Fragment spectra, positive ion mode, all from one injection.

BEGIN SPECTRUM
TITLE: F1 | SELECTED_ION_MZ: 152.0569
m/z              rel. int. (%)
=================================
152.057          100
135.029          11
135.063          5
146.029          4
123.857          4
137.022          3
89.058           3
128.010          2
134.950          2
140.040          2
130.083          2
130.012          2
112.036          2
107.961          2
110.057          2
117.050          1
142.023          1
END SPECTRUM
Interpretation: Ion formula probably C5H6N5O+. RT = 0.5 min

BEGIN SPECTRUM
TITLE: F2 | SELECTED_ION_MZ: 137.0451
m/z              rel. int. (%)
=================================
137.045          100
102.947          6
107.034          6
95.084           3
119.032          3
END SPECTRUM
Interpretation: Ion formula probably C4H9O5+. RT = 0.5 min

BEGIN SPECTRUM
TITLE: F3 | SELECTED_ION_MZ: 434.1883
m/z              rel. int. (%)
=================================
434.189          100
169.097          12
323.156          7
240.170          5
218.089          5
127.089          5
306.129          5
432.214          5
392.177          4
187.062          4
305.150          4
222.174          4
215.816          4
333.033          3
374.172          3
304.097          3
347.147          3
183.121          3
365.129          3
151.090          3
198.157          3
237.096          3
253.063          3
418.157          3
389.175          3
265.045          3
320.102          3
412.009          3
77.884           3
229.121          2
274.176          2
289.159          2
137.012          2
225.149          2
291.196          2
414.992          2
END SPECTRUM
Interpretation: Ion formula probably C25H28N3O2S+. A better scan would help confirm this. RT = 0.6 min

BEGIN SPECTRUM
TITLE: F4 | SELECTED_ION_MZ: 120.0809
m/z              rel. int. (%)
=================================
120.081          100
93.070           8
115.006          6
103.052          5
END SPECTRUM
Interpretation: Composition C8H10N+; not identified further. RT = 0.6 min

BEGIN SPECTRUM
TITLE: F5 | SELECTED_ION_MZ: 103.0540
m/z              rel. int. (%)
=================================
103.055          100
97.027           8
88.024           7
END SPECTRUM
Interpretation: Ion formula probably C8H7+. A better scan would help confirm this. RT = 0.7 min

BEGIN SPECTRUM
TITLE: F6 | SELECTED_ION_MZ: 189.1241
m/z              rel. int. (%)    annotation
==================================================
143.119          100              C7H15N2O+
189.125          42
132.103          27               C6H14NO2+
98.096           10               C6H12N+
86.096           10               C5H12N+
146.930          8
171.110          7
177.003          7
154.982          7
144.100          7
186.028          6
149.963          6
184.116          6
132.044          5
165.980          5
84.042           5
126.090          4                C7H12NO+
151.026          4
167.974          4
139.984          4
88.952           3
75.053           3
END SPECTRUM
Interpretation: C8H17N2O3+; most likely C8H16N2O3 as [M+H]+. No structure assigned. A better scan would help confirm this. (p = 0.87). RT = 0.9 min.
Ranked candidates for C8H16N2O3 [M+H]+: Gly-Leu, CC(C)CC(NC(=O)CN)C(=O)O (30%) | Gly-Ile, CCC(C)C(NC(=O)CN)C(=O)O (9%) | other (61%)

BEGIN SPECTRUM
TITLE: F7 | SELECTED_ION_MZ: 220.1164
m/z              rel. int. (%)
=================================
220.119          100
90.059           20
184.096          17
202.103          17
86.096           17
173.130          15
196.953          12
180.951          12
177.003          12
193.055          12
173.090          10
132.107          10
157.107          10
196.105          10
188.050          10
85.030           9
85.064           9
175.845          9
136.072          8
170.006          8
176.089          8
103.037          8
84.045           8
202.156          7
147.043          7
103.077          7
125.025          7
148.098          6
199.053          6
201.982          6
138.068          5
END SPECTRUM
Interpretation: Neutral losses: 2 H2O to 184.096. By mass alone: 86.096 C5H12N+, 84.045 C4H6NO+. Commonly read as 86.096 (leucine or isoleucine immonium), 84.045 (glutamate or glutamine fragment), though other structures fit. RT = 1.0 min

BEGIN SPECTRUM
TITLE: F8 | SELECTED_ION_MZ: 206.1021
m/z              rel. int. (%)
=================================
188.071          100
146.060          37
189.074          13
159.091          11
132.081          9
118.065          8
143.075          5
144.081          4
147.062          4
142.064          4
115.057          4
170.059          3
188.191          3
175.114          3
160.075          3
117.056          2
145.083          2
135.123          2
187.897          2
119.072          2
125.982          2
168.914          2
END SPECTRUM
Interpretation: Ion formula probably C8H16NO5+. Another ion of the same compound would help confirm this. Some main peaks are unassigned, so the spectrum may be mixed. RT = 1.6 min

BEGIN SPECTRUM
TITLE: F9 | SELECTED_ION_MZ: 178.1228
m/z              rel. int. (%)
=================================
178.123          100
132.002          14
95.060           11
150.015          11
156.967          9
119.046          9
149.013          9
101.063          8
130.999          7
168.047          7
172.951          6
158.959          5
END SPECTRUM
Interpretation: Composition C11H16NO+; not identified further. A better scan would help confirm this. RT = 1.8 min

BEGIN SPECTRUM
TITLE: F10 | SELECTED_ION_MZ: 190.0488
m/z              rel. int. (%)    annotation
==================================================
190.049          100              C10H8NO3+ precursor
162.055          60               C9H8NO2+
144.049          16
172.047          7
100.049          6
103.029          6
142.062          6
162.020          6
87.043           5
126.964          5
125.052          5
145.049          5
166.093          4
170.992          4
163.061          4
116.045          4
143.994          4
110.070          4
168.972          3
95.048           3
131.089          3
132.086          3
167.940          3
END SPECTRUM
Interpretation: C10H8NO3+; most likely C10H7NO3 as [M+H]+. No structure assigned. A better scan would help confirm this. (p = 0.93). RT = 2.0 min.
Ranked candidates for C10H7NO3 [M+H]+: Kynurenic acid, O=C(O)c1cc(=O)c2ccccc2[nH]1 (45%) | 8-hydroxy-2-quinolinecarboxylic acid, O=C(O)c1ccc2cccc(O)c2n1 (6%) | other (49%)

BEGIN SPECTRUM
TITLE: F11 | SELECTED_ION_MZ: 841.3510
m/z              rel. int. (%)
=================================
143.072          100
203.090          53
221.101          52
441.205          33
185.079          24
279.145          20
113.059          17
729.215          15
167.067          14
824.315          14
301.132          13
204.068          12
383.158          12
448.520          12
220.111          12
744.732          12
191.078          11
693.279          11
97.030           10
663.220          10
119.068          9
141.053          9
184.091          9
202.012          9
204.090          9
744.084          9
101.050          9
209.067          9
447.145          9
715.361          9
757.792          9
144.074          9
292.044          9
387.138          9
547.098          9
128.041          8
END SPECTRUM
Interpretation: Ion formula probably C33H61O24+. A better scan would help confirm this. RT = 2.0 min

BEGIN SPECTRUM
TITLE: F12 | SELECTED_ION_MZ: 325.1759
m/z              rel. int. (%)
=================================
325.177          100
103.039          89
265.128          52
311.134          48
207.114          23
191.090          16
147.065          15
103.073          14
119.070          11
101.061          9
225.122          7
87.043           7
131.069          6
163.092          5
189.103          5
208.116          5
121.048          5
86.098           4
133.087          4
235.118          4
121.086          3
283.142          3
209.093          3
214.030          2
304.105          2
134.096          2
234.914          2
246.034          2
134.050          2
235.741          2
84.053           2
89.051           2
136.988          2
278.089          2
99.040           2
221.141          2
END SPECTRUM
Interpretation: Ion formula probably C16H25N2O5+. A better scan would help confirm this. RT = 2.3 min

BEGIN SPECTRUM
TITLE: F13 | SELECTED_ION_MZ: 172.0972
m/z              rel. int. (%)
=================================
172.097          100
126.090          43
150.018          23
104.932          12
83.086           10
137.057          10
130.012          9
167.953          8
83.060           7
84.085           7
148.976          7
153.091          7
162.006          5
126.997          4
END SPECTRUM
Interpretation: Composition C8H14NO3+; not identified further. RT = 2.3 min

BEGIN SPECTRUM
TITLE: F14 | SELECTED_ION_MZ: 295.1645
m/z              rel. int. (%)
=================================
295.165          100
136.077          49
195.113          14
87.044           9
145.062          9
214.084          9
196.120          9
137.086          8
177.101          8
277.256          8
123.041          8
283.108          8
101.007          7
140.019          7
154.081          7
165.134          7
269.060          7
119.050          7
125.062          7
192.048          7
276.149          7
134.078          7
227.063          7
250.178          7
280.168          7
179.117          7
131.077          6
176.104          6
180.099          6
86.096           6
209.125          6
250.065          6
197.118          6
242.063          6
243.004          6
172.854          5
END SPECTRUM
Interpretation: Composition C15H23N2O4+; not identified further. A better scan would help confirm this. RT = 2.3 min

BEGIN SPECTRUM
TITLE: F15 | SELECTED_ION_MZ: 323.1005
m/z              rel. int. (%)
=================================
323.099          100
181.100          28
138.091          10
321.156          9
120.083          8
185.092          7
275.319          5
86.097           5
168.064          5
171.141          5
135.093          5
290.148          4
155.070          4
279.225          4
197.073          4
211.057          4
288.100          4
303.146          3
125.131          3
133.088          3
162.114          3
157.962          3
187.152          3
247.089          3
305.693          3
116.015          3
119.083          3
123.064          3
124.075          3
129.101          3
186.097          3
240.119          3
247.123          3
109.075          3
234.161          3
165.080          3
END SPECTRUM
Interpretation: By mass alone: 155.070 C8H11O3+, 86.097 C5H12N+. Commonly read as 86.097 (leucine or isoleucine immonium), though other structures fit. RT = 2.4 min

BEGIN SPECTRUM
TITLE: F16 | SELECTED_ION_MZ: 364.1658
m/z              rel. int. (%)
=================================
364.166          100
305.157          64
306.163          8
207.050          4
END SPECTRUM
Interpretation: Ion formula probably C21H22N3O3+. A better scan would help confirm this. RT = 2.4 min

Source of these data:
Sample origin: Homo sapiens
Acquired on: maXis
Study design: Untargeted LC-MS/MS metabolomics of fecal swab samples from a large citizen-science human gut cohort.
Material: feces
Clinical group: healthy
Extract: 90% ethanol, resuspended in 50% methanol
Study: AmericanGut3K dataset
MassIVE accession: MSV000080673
